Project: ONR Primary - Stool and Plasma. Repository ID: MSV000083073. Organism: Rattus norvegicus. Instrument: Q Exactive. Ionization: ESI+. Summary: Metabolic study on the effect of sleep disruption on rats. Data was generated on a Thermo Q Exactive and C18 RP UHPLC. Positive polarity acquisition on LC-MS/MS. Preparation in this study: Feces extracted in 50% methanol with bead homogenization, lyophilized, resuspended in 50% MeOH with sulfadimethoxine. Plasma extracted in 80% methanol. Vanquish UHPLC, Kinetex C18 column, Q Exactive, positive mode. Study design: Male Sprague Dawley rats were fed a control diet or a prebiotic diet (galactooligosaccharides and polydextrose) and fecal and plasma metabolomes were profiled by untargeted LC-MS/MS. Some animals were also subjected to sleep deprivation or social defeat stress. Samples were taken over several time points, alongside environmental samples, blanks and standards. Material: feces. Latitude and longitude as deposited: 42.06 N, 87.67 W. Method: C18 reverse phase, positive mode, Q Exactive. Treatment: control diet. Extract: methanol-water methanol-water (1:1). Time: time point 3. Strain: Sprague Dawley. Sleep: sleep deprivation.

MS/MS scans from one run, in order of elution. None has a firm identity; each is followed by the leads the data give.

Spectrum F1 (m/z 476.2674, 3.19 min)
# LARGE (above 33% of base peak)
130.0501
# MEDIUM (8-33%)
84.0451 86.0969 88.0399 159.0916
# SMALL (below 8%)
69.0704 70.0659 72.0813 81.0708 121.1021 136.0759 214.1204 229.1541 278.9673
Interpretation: By mass alone: 159.0916 C10H11N2+, 130.0501 C5H8NO3+, 88.0399 C3H6NO2+, 86.0969 C5H12N+, 84.0451 C4H6NO+, 72.0813 C4H10N+. Formula: undetermined. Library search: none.

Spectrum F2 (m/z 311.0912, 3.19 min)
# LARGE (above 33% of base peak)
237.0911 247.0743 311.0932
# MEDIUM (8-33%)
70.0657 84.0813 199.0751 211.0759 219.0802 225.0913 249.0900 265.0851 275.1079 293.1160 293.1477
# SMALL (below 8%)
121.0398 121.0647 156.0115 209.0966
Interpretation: Precursor loses C2H2O3 to 237.0911, C3H2O3 to 225.0913. Formula candidates: C10H19N2O7S+, score 0.50. If right, neutral C10H18N2O7S, [M+H]+. If C10H19N2O7S+: fragments: 265.0851 C9H17N2O5S+, 249.0900 C9H17N2O4S+, 247.0743 C9H15N2O4S+, 237.0911 C8H17N2O4S+, 225.0913 C7H17N2O4S+, 219.0802 C8H15N2O3S+, 211.0759 C6H15N2O4S+, 209.0966 C7H17N2O3S+, 199.0751 C5H15N2O4S+, 156.0115 C6H6NO2S+, 121.0647 C8H9O+, 121.0398 C6H5N2O+, 84.0813 C5H10N+, 70.0657 C4H8N+. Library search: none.

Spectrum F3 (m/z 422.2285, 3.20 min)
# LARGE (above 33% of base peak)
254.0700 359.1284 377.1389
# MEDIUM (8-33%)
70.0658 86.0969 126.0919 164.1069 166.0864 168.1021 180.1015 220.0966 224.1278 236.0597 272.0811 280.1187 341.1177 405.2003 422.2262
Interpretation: Ion formula probably C21H32N3O6+. A better scan would help confirm this. Much of the strong signal is not assigned to this ion.

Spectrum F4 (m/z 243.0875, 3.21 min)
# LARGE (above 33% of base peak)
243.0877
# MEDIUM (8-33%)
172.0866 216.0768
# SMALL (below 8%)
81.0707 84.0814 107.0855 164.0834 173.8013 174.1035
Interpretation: Likely lumichrome, Cc1cc2nc3[nH]c(=O)[nH]c(=O)c3nc2cc1C (C12H10N4O2, [M+H]+). Class: Pteridines and derivatives. (p = 0.87).
Chance of each structure for C12H10N4O2 [M+H]+: lumichrome, Cc1cc2nc3[nH]c(=O)[nH]c(=O)c3nc2cc1C 87%; other 13%
Peaks: 243.0877 C12H11N4O2+ (precursor); 216.0768 C11H10N3O2+ (HCN lost); 172.0866 C10H10N3+ (C2HNO2 lost)

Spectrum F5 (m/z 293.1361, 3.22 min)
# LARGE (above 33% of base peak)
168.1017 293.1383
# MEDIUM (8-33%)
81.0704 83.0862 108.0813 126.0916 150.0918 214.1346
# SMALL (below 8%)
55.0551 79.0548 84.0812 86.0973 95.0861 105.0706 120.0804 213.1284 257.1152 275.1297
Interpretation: By mass alone: 150.0918 C9H12NO+, 126.0916 C7H12NO+, 108.0813 C7H10N+, 105.0706 C8H9+, 95.0861 C7H11+, 84.0812 C5H10N+, 83.0862 C6H11+, 81.0704 C6H9+, 79.0548 C6H7+. Formula: undetermined. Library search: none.

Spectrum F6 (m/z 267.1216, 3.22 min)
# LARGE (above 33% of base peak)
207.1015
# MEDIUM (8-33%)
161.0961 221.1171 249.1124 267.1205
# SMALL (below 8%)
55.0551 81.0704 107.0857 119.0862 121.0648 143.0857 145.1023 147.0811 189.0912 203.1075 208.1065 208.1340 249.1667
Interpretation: Ion formula probably C14H19O5+. Another ion of the same compound would help confirm this. (p = 0.75).
Peaks: 267.1205 C14H19O5+ (precursor); 249.1124 C14H17O4+ (H2O lost); 221.1171 C13H17O3+ (CH2O2 lost); 207.1015 C12H15O3+ (C2H4O2 lost); 189.0912 C12H13O2+ (C2H6O3 lost); 161.0961 C11H13O+; 147.0811 C10H11O+; 145.1023 C11H13+; 143.0857 C11H11+; 121.0648 C8H9O+; 119.0862 C9H11+; 107.0857 C8H11+; 81.0704 C6H9+

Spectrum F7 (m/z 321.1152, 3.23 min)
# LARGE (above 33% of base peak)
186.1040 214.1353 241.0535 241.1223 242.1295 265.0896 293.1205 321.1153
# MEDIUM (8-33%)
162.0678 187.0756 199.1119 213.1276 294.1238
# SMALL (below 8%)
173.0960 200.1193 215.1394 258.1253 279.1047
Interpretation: Precursor loses CO to 293.1205. Formula candidates: C17H21O4S+, score 0.63. If C17H21O4S+: assigned ions: 293.1205 C16H21O3S+, 279.1047 C15H19O3S+, 265.0896 C14H17O3S+, 241.1223 C16H17O2+, 241.0535 C11H13O4S+, 213.1276 C15H17O+, 199.1119 C14H15O+, 187.0756 C12H11O2+, 173.0960 C12H13O+. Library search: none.

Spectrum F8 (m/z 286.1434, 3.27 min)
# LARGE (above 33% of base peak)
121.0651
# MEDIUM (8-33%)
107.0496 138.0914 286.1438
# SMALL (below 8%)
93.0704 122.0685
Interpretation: Likely 3-(4-hydroxyphenyl)-N-[2-(4-hydroxyphenyl)ethyl]propanamide, O=C(CCc1ccc(O)cc1)NCCc1ccc(O)cc1 (C17H19NO3, [M+H]+). Class: Phenols. (p = 0.72).
Chance of each structure for C17H19NO3 [M+H]+: 3-(4-hydroxyphenyl)-N-[2-(4-hydroxyphenyl)ethyl]propanamide, O=C(CCc1ccc(O)cc1)NCCc1ccc(O)cc1 72%; other 28%
Peaks: 286.1438 C17H20NO3+ (precursor); 138.0914 C8H12NO+ from *NCCc1ccc(O)cc1; 121.0651 C8H9O+ from *CCc1ccc(O)cc1; 107.0496 C7H7O+ hydroxybenzyl

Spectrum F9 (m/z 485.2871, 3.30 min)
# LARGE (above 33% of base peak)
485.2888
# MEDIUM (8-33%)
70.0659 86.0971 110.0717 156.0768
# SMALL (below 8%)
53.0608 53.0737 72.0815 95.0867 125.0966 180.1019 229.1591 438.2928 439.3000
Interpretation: By mass alone: 156.0768 C6H10N3O2+, 125.0966 C8H13O+, 110.0717 C5H8N3+, 86.0971 C5H12N+, 72.0815 C4H10N+, 70.0659 C4H8N+. Formula: undetermined. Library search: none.

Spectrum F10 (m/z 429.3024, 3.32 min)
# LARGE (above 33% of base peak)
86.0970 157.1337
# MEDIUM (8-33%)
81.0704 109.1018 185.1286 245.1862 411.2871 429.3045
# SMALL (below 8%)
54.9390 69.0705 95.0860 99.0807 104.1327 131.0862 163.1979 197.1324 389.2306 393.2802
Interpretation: By mass alone: 157.1337 C8H17N2O+, 131.0862 C10H11+, 109.1018 C8H13+, 99.0807 C6H11O+, 95.0860 C7H11+, 86.0970 C5H12N+, 81.0704 C6H9+. Formula: undetermined. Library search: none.

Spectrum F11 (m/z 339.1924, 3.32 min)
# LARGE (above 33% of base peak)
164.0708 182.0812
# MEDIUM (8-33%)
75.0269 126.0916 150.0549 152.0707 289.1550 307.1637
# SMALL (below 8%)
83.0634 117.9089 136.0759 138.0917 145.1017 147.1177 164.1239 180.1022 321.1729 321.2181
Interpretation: The ion is C20H28NaO3+. Another ion of the same compound would help confirm this. Much of the strong signal is not assigned to this ion.

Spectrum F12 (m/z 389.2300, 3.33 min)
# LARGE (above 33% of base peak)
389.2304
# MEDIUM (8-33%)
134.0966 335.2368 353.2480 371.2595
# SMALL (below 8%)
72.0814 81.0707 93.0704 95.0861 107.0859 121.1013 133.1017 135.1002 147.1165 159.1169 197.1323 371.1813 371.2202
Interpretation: Precursor loses H2O to 371.2202. By mass alone: 159.1169 C12H15+, 134.0966 C9H12N+, 133.1017 C10H13+, 121.1013 C9H13+, 107.0859 C8H11+, 95.0861 C7H11+, 93.0704 C7H9+, 81.0707 C6H9+, 72.0814 C4H10N+. Formula: undetermined. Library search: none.

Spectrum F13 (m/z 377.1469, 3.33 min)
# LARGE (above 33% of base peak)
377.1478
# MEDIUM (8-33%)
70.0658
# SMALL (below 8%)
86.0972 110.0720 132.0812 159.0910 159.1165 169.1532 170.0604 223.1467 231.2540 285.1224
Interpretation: Tentatively COc1cc(CCC(=O)NCCc2c[nH]c3ccc(O)cc23)ccc1O (C20H22N2O4, [M+Na]+). Class: Phenols. Another ion of the same compound would help confirm this. (p = 0.54).
Peaks: 377.1478 C20H22N2NaO4+ (precursor); 285.1224 C14H18N2NaO3+ (C6H4O lost); 170.0604 C11H8NO+; 159.1165 C12H15+; 159.0910 C10H11N2+; 132.0812 C9H10N+; 86.0972 C5H12N+; 70.0658 C4H8N+

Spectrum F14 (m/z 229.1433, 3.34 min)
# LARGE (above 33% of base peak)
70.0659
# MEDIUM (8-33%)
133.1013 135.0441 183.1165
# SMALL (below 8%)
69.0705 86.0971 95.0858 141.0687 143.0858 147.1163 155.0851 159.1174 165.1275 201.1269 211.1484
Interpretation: By mass alone: 165.1275 C11H17O+, 95.0858 C7H11+, 86.0971 C5H12N+, 70.0659 C4H8N+, 69.0705 C5H9+. Formula: undetermined. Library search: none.

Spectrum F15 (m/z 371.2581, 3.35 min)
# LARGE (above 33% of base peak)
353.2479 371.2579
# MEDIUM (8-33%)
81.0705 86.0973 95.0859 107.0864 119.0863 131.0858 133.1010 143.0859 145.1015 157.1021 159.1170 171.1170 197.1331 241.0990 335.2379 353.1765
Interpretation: Precursor loses H2O to 353.2479, 2 H2O to 335.2379. By mass alone: 171.1170 C13H15+, 159.1170 C12H15+, 157.1021 C12H13+, 145.1015 C11H13+, 143.0859 C11H11+, 133.1010 C10H13+, 131.0858 C10H11+, 119.0863 C9H11+, 107.0864 C8H11+, 95.0859 C7H11+, 81.0705 C6H9+. Formula: undetermined. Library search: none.

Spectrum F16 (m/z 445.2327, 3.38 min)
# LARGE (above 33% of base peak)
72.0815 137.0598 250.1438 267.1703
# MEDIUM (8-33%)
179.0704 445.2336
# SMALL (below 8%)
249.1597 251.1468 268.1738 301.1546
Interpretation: Tentatively JBIR-94, COc1cc(CCC(=O)NCCCCNC(=O)CCc2ccc(O)c(OC)c2)ccc1O (C24H32N2O6, [M+H]+). (p = 0.70).
Chance of each structure for C24H32N2O6 [M+H]+: JBIR-94, COc1cc(CCC(=O)NCCCCNC(=O)CCc2ccc(O)c(OC)c2)ccc1O 70%; other 30%
Peaks: 445.2336 C24H33N2O6+ (precursor); 301.1546 C17H21N2O3+; 267.1703 C14H23N2O3+; 250.1438 C14H20NO3+; 249.1597 C14H21N2O2+; 179.0704 C10H11O3+; 137.0598 C8H9O2+; 72.0815 C4H10N+

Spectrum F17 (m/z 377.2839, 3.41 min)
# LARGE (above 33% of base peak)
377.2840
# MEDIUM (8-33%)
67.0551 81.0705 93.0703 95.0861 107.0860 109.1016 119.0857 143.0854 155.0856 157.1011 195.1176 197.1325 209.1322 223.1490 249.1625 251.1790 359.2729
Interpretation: By mass alone: 157.1011 C12H13+, 155.0856 C12H11+, 143.0854 C11H11+, 119.0857 C9H11+, 109.1016 C8H13+, 107.0860 C8H11+, 95.0861 C7H11+, 93.0703 C7H9+, 81.0705 C6H9+. Formula: undetermined. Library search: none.

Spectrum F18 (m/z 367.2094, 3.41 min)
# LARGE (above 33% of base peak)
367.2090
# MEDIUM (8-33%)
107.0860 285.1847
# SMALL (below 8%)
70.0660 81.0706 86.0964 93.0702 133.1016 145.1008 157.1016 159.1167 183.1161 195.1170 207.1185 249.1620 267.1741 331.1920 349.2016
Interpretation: By mass alone: 159.1167 C12H15+, 157.1016 C12H13+, 133.1016 C10H13+, 107.0860 C8H11+, 93.0702 C7H9+, 86.0964 C5H12N+, 81.0706 C6H9+. Formula: undetermined. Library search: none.

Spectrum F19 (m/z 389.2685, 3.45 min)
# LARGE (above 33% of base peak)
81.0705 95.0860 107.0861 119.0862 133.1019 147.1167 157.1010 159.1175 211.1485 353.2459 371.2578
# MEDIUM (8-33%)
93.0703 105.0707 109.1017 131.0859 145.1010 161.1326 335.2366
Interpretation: Precursor loses 3 H2O to 335.2366. By mass alone: 161.1326 C12H17+, 159.1175 C12H15+, 157.1010 C12H13+, 147.1167 C11H15+, 145.1010 C11H13+, 133.1019 C10H13+, 131.0859 C10H11+, 119.0862 C9H11+, 109.1017 C8H13+, 107.0861 C8H11+, 105.0707 C8H9+, 95.0860 C7H11+, 93.0703 C7H9+, 81.0705 C6H9+. Formula: undetermined. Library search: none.

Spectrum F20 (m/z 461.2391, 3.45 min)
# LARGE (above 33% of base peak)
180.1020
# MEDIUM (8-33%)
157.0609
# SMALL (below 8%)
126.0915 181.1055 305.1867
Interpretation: By mass alone: 157.0609 C6H9N2O3+. Formula candidates: C23H33N4O6+, score 0.33. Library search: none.

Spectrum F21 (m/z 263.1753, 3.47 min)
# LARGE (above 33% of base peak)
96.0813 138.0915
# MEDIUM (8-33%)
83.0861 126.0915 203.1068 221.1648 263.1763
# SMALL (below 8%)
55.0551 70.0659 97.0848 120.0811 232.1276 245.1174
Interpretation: Ion formula probably C15H23N2O2+. (p = 0.58).
Peaks: 263.1763 C15H23N2O2+ (precursor); 221.1648 C13H21N2O+ (C2H2O lost); 203.1068 C13H15O2+ (C2H8N2 lost); 138.0915 C8H12NO+; 126.0915 C7H12NO+; 96.0813 C6H10N+; 83.0861 C6H11+; 70.0659 C4H8N+; 55.0551 C4H7+

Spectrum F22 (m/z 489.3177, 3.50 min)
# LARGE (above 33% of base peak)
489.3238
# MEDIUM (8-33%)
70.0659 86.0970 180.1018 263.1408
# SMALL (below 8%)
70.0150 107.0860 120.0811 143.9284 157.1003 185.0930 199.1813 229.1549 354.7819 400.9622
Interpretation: By mass alone: 120.0811 C8H10N+, 107.0860 C8H11+, 86.0970 C5H12N+. Formula: undetermined. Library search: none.

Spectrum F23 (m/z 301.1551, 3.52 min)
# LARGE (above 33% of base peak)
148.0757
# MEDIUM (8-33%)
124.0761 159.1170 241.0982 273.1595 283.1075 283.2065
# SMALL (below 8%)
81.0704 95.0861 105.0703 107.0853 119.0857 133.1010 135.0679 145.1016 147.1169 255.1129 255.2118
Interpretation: Ion formula probably C17H21N2O3+. A better scan would help confirm this. (p = 0.89).
Peaks: 273.1595 C16H21N2O2+ (CO lost); 255.1129 C15H15N2O2+ (C2H6O lost); 241.0982 C14H13N2O2+ (C3H8O lost); 159.1170 C12H15+; 148.0757 C9H10NO+; 147.1169 C11H15+; 145.1016 C11H13+; 133.1010 C10H13+; 124.0761 C7H10NO+; 119.0857 C9H11+; 107.0853 C8H11+; 105.0703 C8H9+; 95.0861 C7H11+; 81.0704 C6H9+

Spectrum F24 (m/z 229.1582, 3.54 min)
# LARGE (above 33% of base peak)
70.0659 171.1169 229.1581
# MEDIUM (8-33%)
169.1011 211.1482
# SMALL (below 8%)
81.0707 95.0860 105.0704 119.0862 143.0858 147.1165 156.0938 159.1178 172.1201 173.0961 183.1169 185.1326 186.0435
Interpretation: By mass alone: 171.1169 C13H15+, 169.1011 C13H13+, 143.0858 C11H11+. Formula: undetermined. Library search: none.

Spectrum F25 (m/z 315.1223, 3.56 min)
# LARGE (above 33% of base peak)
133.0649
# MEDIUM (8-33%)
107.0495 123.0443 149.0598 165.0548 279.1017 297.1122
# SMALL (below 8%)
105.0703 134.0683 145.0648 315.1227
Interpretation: [M+H]+ of C18H18O5; a weak lead is 6-Hydroxyenterolactone, O=C1OCC(Cc2cccc(O)c2)C1Cc1cc(O)ccc1O or something close to it. Class: Furanoid lignans. (p = 0.52).
Chance of each structure for C18H18O5 [M+H]+: 5-Hydroxyenterolactone, O=C1OCC(Cc2cccc(O)c2)C1Cc1cc(O)cc(O)c1 26%; 4'-Hydroxyenterolactone, O=C1OCC(Cc2ccc(O)c(O)c2)C1Cc1cccc(O)c1 10%; 4-Hydroxyenterolactone, O=C1OCC(Cc2cccc(O)c2)C1Cc1ccc(O)c(O)c1 8%; 6'-Hydroxyenterolactone, O=C1OCC(Cc2cc(O)ccc2O)C1Cc1cccc(O)c1 4%; 6-Hydroxyenterolactone, O=C1OCC(Cc2cccc(O)c2)C1Cc1cc(O)ccc1O 4%; other 48%
Peaks: 315.1227 C18H19O5+ (precursor); 297.1122 C18H17O4+ (H2O lost); 279.1017 C18H15O3+ (2 H2O lost); 165.0548 C9H9O3+; 149.0598 C9H9O2+; 145.0648 C10H9O+; 133.0649 C9H9O+; 123.0443 C7H7O2+; 107.0495 C7H7O+; 105.0703 C8H9+
